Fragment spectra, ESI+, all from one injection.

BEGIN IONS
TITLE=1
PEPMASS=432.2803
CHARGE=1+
86.096 3
87.044 5 C4H7O2+
89.060 100 C4H9O2+
90.063 5
133.086 19 C6H13O3+
END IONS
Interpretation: Likely Nonaethylene glycol, OCCOCCOCCOCCOCCOCCOCCOCCOCCO (C18H38O10, [M+NH4]+). Likely class: Organooxygen compounds. (p = 0.83). Observed at 5.3 min. Collision energy 40.
Ranked candidates for C18H38O10 [M+NH4]+: Nonaethylene glycol, OCCOCCOCCOCCOCCOCCOCCOCCOCCO: 83% | something else: 17%

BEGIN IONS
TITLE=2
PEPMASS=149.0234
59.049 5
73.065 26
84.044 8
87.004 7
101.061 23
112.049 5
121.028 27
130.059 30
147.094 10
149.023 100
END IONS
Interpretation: Tentative composition C8H5O3+. The spectrum may be mixed. Observed at 5.3 min. Collision energy 40.

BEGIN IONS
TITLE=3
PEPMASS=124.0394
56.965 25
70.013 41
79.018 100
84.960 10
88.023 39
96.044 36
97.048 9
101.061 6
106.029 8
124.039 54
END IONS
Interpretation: Precursor loses CO to 96.044, CH3NO to 79.018. Low-mass fragments fit 96.044 C5H6NO+, 79.018 C5H3O+. Observed at 5.3 min. Collision energy 40.

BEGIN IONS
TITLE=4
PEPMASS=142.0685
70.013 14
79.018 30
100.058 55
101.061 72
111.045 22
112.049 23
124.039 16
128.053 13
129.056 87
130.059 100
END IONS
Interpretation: Precursor loses C2H2O to 100.058. The spectrum may be mixed. Observed at 5.3 min. Collision energy 40.

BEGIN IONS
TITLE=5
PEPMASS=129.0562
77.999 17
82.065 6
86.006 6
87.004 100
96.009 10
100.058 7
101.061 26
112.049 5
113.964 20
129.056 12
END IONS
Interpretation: Precursor loses CO to 101.061. Observed at 5.3 min. Collision energy 40.

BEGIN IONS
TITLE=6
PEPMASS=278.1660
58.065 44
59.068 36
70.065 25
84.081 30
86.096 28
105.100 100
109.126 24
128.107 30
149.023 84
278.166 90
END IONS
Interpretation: Low-mass fragments fit 86.096 C5H12N+, 84.081 C5H10N+, 70.065 C4H8N+, 58.065 C3H8N+. Commonly read as 86.096 (leucine or isoleucine immonium), 84.081 (lysine or pipecolate immonium), 70.065 (proline immonium), though other structures fit. Observed at 5.2 min. Collision energy 40.

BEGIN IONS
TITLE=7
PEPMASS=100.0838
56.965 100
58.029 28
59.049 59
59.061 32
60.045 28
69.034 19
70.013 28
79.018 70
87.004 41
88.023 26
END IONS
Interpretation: Tentative composition C6H11O+. The selected precursor is its M+1 isotope peak. The spectrum may be mixed. Observed at 5.2 min. Collision energy 40.

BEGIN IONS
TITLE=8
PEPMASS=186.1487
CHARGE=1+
81.070 26 C6H9+
84.960 48
85.065 33 C5H9O+
86.060 54
107.085 34 C8H11+
109.065 30 C7H9O+
109.101 21 C8H13+
123.117 44 C9H15+
126.101 27
127.104 100
END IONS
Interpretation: The ion is C10H20NO2+. (p = 0.99). Observed at 5.2 min. Collision energy 40.

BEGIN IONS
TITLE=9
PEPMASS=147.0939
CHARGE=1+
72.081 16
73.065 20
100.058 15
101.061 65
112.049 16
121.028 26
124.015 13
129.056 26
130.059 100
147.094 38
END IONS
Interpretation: Low-mass fragments fit 72.081 C4H10N+. Observed at 5.2 min. Collision energy 40.

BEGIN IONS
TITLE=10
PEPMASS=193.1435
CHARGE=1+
59.049 100 C3H7O+
102.948 5
107.960 6
116.968 42
125.964 8
128.019 5
128.108 20
135.044 5
141.970 5
155.975 7
END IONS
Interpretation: Tentative composition C9H21O4+. Likely class: Organooxygen compounds. (p = 0.84). Observed at 5.3 min. Collision energy 40.
Ranked candidates for C9H20O4 [M+H]+: 2-[2-(2-hydroxypropoxy)propoxy]propan-1-ol, CC(O)COC(C)COC(C)CO: 18% | something else: 82%

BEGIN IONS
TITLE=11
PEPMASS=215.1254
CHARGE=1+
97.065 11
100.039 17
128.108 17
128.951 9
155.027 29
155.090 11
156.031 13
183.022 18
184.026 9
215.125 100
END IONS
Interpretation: No confident match or formula. Observed at 5.3 min. Collision energy 40.

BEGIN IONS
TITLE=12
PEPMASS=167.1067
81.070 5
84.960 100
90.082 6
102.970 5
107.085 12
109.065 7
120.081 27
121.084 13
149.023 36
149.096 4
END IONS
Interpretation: Low-mass fragments fit 120.081 C8H10N+, 109.065 C7H9O+, 107.085 C8H11+. Commonly read as 120.081 (phenylalanine immonium), though other structures fit. The spectrum may be mixed. Observed at 5.3 min. Collision energy 40.

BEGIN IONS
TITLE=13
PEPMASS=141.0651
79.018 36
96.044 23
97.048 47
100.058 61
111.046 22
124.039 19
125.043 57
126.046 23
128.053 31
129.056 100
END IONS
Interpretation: Low-mass fragments fit 124.039 C6H6NO2+, 96.044 C5H6NO+, 79.018 C5H3O+. The spectrum may be mixed. Observed at 5.3 min. Collision energy 40.

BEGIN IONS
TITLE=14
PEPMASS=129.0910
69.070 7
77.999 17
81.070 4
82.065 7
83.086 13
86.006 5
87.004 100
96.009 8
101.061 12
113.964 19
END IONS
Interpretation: Tentative composition C7H13O2+. Some main peaks are unassigned, so the spectrum may be mixed. Observed at 5.3 min. Collision energy 40.

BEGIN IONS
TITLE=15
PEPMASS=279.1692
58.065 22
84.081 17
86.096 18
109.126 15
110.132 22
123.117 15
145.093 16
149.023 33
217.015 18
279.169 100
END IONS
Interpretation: Low-mass fragments fit 149.023 C8H5O3+, 123.117 C9H15+, 86.096 C5H12N+, 84.081 C5H10N+, 58.065 C3H8N+. Commonly read as 149.023 (phthalate), 86.096 (leucine or isoleucine immonium), 84.081 (lysine or pipecolate immonium), though other structures fit. Observed at 5.2 min. Collision energy 40.

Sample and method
Organism: Caenorhabditis elegans
This injection: method: positive mode; treatment: heat shock; extract: Unfractionated
Title: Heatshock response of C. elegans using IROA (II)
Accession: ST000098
